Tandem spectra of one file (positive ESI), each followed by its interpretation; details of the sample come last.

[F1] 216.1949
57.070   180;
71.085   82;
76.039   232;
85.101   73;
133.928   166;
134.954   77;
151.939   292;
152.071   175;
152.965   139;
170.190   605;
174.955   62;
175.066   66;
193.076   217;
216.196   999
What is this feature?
Likely formula C12H25NO2 ([M+H]+, ion C12H26NO2+). Retention time: 288 s.

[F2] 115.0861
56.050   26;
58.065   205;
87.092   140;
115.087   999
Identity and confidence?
Tentatively 1,3-Dimethyl-2-imidazolidinone, CN1CCN(C)C1=O (C5H10N2O, [M+H]+). Confidence 0.68. Retention time: 288 s.
Chance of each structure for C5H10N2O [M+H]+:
1,3-Dimethyl-2-imidazolidinone, CN1CCN(C)C1=O 0.68
1-methylpiperazin-2-one, CN1CCNCC1=O 0.07
not listed 0.25
Annotated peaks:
56.050: C3H6N+ (loss of C2H5NO)
58.065: C3H8N+ (loss of C2H3NO)
87.092: C4H11N2+ (loss of CO)
115.087: C5H11N2O+ precursor

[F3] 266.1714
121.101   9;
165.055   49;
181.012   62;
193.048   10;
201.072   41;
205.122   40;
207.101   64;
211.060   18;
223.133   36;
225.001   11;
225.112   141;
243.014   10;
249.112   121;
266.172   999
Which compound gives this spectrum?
The ion is C13H25NNaO3+. This ion alone may not settle the call. Retention time: 291 s.

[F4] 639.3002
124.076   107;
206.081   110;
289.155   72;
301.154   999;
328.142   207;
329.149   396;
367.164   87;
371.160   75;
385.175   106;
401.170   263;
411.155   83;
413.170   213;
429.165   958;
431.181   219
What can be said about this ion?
Tentative formulas, best first: C33H43N4O9+ 0.09. Small ions: 124.076 C7H10NO+. Retention time: 293 s.

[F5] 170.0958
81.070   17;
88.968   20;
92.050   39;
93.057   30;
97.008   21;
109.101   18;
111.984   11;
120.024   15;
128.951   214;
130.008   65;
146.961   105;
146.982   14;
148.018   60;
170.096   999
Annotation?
Ion formula probably C12H12N+. Retention time: 299 s.

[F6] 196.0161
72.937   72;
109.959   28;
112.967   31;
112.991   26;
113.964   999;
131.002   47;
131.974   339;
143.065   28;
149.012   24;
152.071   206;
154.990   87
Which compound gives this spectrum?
Reads as iron adduct ion (FeC6H10N3O+). Confidence 0.86. Retention time: 299 s.

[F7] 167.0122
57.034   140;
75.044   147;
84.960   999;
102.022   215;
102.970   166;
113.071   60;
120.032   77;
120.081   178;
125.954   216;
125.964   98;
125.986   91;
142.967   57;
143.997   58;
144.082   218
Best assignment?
Reads as calcium adduct ion (CaC5H7N2O2+). Confidence 0.60. Retention time: 305 s.

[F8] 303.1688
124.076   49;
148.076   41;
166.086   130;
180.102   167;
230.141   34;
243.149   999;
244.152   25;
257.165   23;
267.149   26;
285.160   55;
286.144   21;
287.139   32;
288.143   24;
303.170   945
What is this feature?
[M+H]+ of C17H22N2O3; a weak lead is CCC1=C(C)C(=O)NC1=Cc1[nH]c(C)c(CCC(=O)O)c1C or something close to it. Class: Tetrapyrroles and derivatives. Confidence 0.52. Retention time: 305 s.
Chance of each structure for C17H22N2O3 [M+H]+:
CCC1=C(C)C(=O)NC1=Cc1[nH]c(C)c(CCC(=O)O)c1C 0.29
CCC1=C(CC)C(=Cc2[nH]cc(CCC(=O)O)c2C)NC1=O 0.05
CCC1=C(C)C(=O)NC1=Cc1cc(C)c(CCCC(=O)O)[nH]1 0.04
not listed 0.62
Annotated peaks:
124.076: C7H10NO+
148.076: C9H10NO+
166.086: C9H12NO2+
180.102: C10H14NO2+
243.149: C15H19N2O+ (loss of C2H4O2)
285.160: C17H21N2O2+ (loss of H2O)
303.170: C17H23N2O3+ precursor

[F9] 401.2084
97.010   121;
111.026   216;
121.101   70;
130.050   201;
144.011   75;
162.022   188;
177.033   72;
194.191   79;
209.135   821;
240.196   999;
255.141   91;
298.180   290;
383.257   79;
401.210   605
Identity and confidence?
Ion formula probably C19H33N2O5S+. A better scan would help confirm this. Confidence 0.80. Retention time: 305 s.
Annotated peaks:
97.010: C5H5S+
111.026: C6H7S+
121.101: C9H13+
130.050: C5H8NO3+
144.011: C5H6NO2S+
162.022: C5H8NO3S+
194.191: C13H24N+
209.135: C13H21S+
240.196: C14H26NO2+
255.141: C14H23O2S+
298.180: C19H24NO2+
401.210: C19H33N2O5S+ precursor

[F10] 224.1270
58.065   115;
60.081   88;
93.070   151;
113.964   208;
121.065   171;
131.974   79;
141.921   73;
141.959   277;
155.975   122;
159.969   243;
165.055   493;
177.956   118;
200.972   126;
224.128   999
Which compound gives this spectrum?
Ion formula probably C12H18NO3+. This ion alone may not settle the call. Retention time: 312 s.

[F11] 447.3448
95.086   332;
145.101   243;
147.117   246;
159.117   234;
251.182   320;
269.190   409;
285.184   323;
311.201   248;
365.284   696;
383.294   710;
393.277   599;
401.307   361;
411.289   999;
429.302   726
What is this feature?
Ion formula probably C28H47O4+. A better scan would help confirm this. Confidence 0.77. Retention time: 316 s.
Annotated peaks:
95.086: C7H11+
145.101: C11H13+
147.117: C11H15+
159.117: C12H15+
365.284: C26H37O+ (loss of C2H10O3)
383.294: C26H39O2+ (loss of C2H8O2)

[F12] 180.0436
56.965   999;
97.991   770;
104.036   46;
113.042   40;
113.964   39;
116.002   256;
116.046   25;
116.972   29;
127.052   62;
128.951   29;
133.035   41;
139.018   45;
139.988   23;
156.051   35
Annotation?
Reads as calcium adduct ion (CaC6H10N3O+). Confidence 0.94. Retention time: 320 s.

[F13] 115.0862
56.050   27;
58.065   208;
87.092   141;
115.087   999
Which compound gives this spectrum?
Tentatively 1,3-Dimethyl-2-imidazolidinone, CN1CCN(C)C1=O (C5H10N2O, [M+H]+). Confidence 0.68. Retention time: 320 s.
Chance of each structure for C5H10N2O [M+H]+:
1,3-Dimethyl-2-imidazolidinone, CN1CCN(C)C1=O 0.68
1-methylpiperazin-2-one, CN1CCNCC1=O 0.07
not listed 0.25
Annotated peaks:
56.050: C3H6N+ (loss of C2H5NO)
58.065: C3H8N+ (loss of C2H3NO)
87.092: C4H11N2+ (loss of CO)
115.087: C5H11N2O+ precursor

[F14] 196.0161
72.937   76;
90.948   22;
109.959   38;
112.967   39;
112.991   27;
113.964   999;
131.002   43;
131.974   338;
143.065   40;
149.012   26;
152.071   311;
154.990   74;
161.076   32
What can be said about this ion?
Reads as iron adduct ion (FeC6H10N3O+). Confidence 0.86. Retention time: 320 s.

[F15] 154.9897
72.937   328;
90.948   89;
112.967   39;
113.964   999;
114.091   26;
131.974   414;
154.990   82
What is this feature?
Likely inorganic or metal-containing ion. Confidence 0.80. Retention time: 328 s.

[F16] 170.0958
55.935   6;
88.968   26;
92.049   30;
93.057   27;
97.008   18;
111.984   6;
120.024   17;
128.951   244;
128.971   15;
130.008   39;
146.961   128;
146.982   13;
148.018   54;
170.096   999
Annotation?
Ion formula probably C12H12N+. Retention time: 330 s.

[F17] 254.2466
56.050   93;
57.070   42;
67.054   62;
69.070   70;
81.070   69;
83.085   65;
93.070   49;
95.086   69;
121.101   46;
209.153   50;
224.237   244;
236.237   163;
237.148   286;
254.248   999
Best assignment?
The ion is C16H32NO+. Confidence 1.00. Retention time: 333 s.
Annotated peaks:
56.050: C3H6N+
57.070: C4H9+
67.054: C5H7+
69.070: C5H9+
81.070: C6H9+
83.085: C6H11+
93.070: C7H9+
95.086: C7H11+
121.101: C9H13+
224.237: C15H30N+ (loss of CH2O)
236.237: C16H30N+ (loss of H2O)
254.248: C16H32NO+ precursor

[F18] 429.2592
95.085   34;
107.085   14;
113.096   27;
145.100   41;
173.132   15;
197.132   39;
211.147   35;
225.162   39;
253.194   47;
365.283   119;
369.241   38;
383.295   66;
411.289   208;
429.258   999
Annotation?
Neutral losses: C2H4O2 to 369.241. Small ions: 113.096 C7H13O+, 107.085 C8H11+, 95.085 C7H11+. Retention time: 334 s.

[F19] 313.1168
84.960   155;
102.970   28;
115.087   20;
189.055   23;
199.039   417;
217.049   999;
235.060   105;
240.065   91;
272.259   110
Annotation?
Tentative formulas, best first: C17H17N2O4+ 0.90. The first would be C17H16N2O4 as [M+H]+. If C17H17N2O4+: assigned ions: 240.065 C14H10NO3+, 217.049 C12H9O4+, 199.039 C12H7O3+. Retention time: 335 s.

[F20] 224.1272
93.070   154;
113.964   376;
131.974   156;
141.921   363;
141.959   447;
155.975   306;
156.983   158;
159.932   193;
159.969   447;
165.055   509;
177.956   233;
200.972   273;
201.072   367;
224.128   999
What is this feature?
Ion formula probably C12H18NO3+. The call may need more than this one scan. Some main peaks are unassigned, so the spectrum may be mixed. Retention time: 336 s.

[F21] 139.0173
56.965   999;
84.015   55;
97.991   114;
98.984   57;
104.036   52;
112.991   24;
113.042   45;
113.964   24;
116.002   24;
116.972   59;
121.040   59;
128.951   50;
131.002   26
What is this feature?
Reads as calcium adduct ion (CaC4H7N2O+). Confidence 0.92. Retention time: 340 s.

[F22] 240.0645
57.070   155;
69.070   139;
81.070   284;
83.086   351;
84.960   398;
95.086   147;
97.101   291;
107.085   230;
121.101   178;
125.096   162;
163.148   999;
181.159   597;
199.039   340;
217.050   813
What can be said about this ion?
Reads as calcium adduct ion (CaC8H14N3O3+). A better scan would help confirm this. Confidence 0.82. Retention time: 344 s.

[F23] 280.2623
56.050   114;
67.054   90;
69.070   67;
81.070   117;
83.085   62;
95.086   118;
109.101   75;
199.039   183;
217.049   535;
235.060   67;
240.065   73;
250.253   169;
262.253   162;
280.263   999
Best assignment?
The ion is C18H34NO+. A better scan would help confirm this. Confidence 0.97. Retention time: 346 s.
Annotated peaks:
56.050: C3H6N+
67.054: C5H7+
69.070: C5H9+
81.070: C6H9+
83.085: C6H11+
95.086: C7H11+
109.101: C8H13+
250.253: C17H32N+ (loss of CH2O)
262.253: C18H32N+ (loss of H2O)
280.263: C18H34NO+ precursor

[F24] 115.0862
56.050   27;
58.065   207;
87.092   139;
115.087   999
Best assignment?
Likely formula C5H10N2O ([M+H]+, ion C5H11N2O+). Confidence 0.90. Retention time: 346 s.
Chance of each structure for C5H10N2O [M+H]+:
1,3-Dimethyl-2-imidazolidinone, CN1CCN(C)C1=O 0.34
1-methylpiperazin-2-one, CN1CCNCC1=O 0.07
not listed 0.59
Annotated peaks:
56.050: C3H6N+ (loss of C2H5NO)
58.065: C3H8N+ (loss of C2H3NO)
87.092: C4H11N2+ (loss of CO)
115.087: C5H11N2O+ precursor

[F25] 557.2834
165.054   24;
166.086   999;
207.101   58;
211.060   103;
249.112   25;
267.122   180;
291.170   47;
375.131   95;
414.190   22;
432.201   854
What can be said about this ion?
Ion formula probably C30H41N2O8+. Confidence 0.70. Retention time: 347 s.
Annotated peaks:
166.086: C9H12NO2+
207.101: C12H15O3+
211.060: C10H11O5+
267.122: C14H19O5+
291.170: C16H23N2O3+
432.201: C23H30NO7+

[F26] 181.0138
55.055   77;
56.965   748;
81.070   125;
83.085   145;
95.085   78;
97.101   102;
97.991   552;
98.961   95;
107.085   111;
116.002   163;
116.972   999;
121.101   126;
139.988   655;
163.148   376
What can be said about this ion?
Likely inorganic or metal-containing ion. Confidence 0.80. Retention time: 356 s.

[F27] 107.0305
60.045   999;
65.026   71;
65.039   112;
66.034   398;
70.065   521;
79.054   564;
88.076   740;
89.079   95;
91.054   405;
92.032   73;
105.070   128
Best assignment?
No annotation. Retention time: 361 s.

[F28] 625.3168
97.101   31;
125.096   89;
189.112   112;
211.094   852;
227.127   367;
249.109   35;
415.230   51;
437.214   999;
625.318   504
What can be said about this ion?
Ion formula probably C30H50NaO12+. Retention time: 361 s.
Annotated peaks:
125.096: C8H13O+
189.112: C9H17O4+
211.094: C9H16NaO4+
227.127: C12H19O4+
415.230: C19H36NaO8+
437.214: C21H34NaO8+
625.318: C30H50NaO12+ precursor

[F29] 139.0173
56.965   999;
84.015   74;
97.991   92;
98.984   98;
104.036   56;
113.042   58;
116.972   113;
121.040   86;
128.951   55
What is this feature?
Reads as calcium adduct ion (CaC4H7N2O+). Confidence 0.92. Retention time: 363 s.

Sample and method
Sample origin: Panthera leo
Mass spectrometer: Q Exactive
Study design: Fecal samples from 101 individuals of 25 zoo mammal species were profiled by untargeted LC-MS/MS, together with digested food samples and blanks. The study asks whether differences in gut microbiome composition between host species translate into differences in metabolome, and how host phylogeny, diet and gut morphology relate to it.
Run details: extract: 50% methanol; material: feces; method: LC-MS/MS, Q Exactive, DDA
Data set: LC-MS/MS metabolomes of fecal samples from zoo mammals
